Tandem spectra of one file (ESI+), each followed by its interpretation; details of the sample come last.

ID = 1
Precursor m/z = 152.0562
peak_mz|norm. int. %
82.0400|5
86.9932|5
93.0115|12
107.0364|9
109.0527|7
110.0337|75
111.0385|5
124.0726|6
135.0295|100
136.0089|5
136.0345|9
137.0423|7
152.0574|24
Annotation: Composition C5H6N5O+; not identified further. This scan alone may not settle the call. (p = 0.97). Eluted at 0.2 min.

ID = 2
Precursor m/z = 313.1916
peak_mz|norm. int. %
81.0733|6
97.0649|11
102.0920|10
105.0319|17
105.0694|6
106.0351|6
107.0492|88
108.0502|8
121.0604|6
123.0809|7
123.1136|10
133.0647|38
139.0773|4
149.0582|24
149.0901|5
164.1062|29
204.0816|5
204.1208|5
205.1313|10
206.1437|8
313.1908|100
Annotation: Formula candidates: C19H25N2O2+ (38% of fragment height). Low-mass fragments fit 164.1062 C10H14NO+, 107.0492 C7H7O+, 97.0649 C6H9O+. Eluted at 2.1 min.

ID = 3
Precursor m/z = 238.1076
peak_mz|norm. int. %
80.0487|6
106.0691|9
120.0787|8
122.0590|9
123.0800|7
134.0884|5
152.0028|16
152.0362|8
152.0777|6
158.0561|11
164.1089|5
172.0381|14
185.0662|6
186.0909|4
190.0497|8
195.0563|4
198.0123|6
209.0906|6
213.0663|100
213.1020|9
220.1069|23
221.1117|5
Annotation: Ion formula probably C12H16NO4+. Much of the strong signal is not assigned to this ion. Eluted at 2.5 min.

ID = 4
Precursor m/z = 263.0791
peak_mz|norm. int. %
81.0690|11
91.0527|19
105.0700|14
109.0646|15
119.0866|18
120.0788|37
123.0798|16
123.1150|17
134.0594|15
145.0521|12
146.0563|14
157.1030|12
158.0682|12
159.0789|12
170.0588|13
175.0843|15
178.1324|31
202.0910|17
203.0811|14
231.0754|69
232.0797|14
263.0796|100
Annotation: Low-mass fragments fit 109.0646 C7H9O+, 105.0700 C8H9+, 81.0690 C6H9+. Eluted at 2.6 min.

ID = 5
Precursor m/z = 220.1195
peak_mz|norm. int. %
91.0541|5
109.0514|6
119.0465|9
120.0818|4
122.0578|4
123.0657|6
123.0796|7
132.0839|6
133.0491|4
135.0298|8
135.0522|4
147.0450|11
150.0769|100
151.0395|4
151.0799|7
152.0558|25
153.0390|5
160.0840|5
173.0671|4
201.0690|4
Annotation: Ion formula probably C10H14N5O+. (p = 0.55). Eluted at 2.6 min.

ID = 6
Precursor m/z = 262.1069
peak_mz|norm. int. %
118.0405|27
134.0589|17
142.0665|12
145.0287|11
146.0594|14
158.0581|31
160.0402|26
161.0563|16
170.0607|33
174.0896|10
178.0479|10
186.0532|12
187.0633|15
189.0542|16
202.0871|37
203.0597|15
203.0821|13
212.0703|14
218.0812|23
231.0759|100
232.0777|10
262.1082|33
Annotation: Ion formula probably C14H16NO4+. Eluted at 2.6 min.

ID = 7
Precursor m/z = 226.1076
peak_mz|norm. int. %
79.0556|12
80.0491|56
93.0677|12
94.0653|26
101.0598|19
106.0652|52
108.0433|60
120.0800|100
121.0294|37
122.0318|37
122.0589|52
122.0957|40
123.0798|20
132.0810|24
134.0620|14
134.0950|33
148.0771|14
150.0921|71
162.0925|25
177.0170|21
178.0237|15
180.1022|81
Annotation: Composition C11H16NO4+; not identified further. This scan alone may not settle the call. (p = 0.97). Eluted at 2.7 min.

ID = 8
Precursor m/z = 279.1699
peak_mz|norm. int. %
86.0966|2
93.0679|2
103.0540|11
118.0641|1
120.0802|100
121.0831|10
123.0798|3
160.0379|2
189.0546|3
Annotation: [M+H]+ of C15H22N2O3; a weak lead is 2-[[(2S)-2-amino-3-phenylpropanoyl]amino]hexanoic acid, CCCCC(NC(=O)C(N)Cc1ccccc1)C(=O)O or something close to it. (p = 0.52). Eluted at 2.7 min.

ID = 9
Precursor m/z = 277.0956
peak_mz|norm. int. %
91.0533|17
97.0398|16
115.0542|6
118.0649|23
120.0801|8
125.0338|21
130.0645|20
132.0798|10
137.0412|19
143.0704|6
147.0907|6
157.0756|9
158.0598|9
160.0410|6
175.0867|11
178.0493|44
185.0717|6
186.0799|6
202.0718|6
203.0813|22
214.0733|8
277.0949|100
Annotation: Low-mass fragments fit 130.0645 C9H8N+, 125.0338 C5H5N2O2+, 118.0649 C8H8N+. Possible markers: 130.0645 (indole methylene). Eluted at 2.7 min.

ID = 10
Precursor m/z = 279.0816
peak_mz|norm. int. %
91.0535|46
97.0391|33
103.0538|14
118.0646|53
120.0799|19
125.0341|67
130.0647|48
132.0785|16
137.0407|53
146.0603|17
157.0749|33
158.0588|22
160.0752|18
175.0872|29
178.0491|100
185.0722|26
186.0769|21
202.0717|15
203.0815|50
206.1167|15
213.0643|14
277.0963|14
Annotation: Low-mass fragments fit 125.0341 C5H5N2O2+, 97.0391 C4H5N2O+, 91.0535 C7H7+. Possible markers: 91.0535 (benzyl or tropylium). Eluted at 2.8 min.

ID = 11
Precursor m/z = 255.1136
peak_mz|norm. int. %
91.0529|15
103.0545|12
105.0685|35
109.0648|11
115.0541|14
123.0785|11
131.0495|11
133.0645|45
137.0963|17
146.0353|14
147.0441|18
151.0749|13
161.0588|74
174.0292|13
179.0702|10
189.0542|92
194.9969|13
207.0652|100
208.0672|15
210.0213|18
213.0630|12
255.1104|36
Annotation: Low-mass fragments fit 115.0541 C9H7+, 109.0648 C7H9O+. Eluted at 2.8 min.

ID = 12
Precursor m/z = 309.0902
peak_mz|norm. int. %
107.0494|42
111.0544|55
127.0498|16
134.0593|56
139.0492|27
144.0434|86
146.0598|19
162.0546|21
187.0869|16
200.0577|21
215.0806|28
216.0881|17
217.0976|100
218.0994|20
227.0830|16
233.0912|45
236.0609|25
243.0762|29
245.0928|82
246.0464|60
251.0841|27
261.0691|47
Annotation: C14H17N2O4S+; most likely C14H16N2O4S as [M+H]+. No structure assigned. (p = 0.96). Eluted at 3.0 min.
Possible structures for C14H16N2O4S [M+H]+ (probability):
0.21 Colletopiperazine, CSC1(CO)C(=O)N2c3c(O)cccc3CC2C(=O)N1C
0.79 other

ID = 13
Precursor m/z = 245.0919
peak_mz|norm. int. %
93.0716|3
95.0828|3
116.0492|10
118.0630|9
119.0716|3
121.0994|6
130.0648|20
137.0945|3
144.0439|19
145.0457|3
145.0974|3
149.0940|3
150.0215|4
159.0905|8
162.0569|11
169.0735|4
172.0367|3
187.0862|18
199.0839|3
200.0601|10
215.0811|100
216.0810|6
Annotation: C13H13N2O3+; most likely C13H12N2O3 as [M+H]+. No structure assigned. (p = 0.79). Eluted at 3.1 min.

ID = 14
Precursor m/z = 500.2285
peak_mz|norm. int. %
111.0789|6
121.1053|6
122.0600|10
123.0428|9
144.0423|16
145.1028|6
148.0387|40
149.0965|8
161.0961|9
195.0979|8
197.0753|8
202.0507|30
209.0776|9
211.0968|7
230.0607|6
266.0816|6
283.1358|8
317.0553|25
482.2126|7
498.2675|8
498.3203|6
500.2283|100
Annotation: Low-mass fragments fit 122.0600 C7H8NO+. Eluted at 3.3 min.

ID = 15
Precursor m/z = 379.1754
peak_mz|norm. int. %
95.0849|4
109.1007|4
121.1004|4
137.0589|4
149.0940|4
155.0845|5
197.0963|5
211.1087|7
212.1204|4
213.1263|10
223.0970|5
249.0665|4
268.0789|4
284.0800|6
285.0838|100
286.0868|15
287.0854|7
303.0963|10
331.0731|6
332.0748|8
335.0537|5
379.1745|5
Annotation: Composition C20H27O7+; not identified further. This scan alone may not settle the call. Much of the strong signal is not assigned to this ion. Eluted at 3.4 min.

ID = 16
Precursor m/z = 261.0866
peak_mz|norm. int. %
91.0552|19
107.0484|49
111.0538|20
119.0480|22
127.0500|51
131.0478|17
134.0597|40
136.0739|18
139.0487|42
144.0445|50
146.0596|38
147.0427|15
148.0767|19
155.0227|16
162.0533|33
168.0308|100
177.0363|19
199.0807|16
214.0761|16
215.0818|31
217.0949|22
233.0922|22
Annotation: Ion formula probably C13H13N2O4+. (p = 0.80). Eluted at 3.5 min.

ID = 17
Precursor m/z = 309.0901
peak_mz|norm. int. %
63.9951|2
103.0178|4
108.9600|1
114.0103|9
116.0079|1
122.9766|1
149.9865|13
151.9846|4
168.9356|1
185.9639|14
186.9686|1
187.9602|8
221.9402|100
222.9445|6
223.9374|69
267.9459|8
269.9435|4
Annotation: Composition C14H17N2O4S+; not identified further. This scan alone may not settle the call. Much of the strong signal is not assigned to this ion. Eluted at 3.6 min.

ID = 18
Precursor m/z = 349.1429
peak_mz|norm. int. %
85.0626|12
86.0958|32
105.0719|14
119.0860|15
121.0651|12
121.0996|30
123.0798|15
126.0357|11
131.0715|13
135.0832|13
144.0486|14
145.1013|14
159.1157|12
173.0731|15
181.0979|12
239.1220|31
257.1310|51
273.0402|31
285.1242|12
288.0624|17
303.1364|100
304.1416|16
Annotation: Mass differences fit CH2O2 to 303.1364. Low-mass fragments fit 159.1157 C12H15+, 145.1013 C11H13+, 86.0958 C5H12N+. Possible markers: 86.0958 (leucine or isoleucine immonium). Eluted at 3.6 min.

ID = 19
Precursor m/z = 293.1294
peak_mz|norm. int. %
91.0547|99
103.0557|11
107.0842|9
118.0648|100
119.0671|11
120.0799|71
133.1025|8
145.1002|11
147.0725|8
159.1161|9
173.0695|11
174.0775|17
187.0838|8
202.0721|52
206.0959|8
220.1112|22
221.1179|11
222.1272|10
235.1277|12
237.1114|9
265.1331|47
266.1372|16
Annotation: Tentatively 3-benzyl-6-(phenylmethylidene)piperazine-2,5-dione, O=C1NC(Cc2ccccc2)C(=O)NC1=Cc1ccccc1 (C18H16N2O2, [M+H]+). (p = 0.54). Eluted at 3.6 min.
Possible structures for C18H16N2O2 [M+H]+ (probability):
0.54 3-benzyl-6-(phenylmethylidene)piperazine-2,5-dione, O=C1NC(Cc2ccccc2)C(=O)NC1=Cc1ccccc1
0.46 other

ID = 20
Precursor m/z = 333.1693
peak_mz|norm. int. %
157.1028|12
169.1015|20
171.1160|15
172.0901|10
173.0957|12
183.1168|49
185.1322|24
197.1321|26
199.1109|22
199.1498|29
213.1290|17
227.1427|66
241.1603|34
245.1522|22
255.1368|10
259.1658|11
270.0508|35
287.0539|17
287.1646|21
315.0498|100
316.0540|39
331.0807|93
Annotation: C19H25O5+; most likely C19H24O5 as [M+H]+. No structure assigned. Eluted at 3.7 min.

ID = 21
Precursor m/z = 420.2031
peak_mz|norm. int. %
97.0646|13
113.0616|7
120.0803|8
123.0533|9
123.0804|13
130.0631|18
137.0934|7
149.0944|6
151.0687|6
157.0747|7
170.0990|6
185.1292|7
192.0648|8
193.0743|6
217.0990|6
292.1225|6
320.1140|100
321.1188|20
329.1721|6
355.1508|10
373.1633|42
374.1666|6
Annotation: Low-mass fragments fit 157.0747 C10H9N2+, 120.0803 C8H10N+, 97.0646 C6H9O+. Eluted at 3.7 min.

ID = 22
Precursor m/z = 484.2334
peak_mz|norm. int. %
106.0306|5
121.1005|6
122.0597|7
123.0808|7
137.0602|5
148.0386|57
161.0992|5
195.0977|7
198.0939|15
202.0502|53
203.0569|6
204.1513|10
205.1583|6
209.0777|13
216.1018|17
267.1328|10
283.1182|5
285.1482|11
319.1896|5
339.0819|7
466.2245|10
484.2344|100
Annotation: Low-mass fragments fit 122.0597 C7H8NO+, 121.1005 C9H13+. Eluted at 3.7 min.

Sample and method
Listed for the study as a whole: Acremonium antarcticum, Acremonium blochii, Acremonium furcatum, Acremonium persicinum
Mass spectrometer: impact HD
Preparation in this study: Fungi grown on Cheerios-based medium, extracted, analysed by LC-MS/MS on a Bruker impact HD QTOF.
Medium: Cheerios-based medium
Method: LC-MS/MS, Bruker impact HD
Title: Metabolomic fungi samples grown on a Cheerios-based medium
Tags: Metabolomic, fungi, Microbes, Cheerios
MassIVE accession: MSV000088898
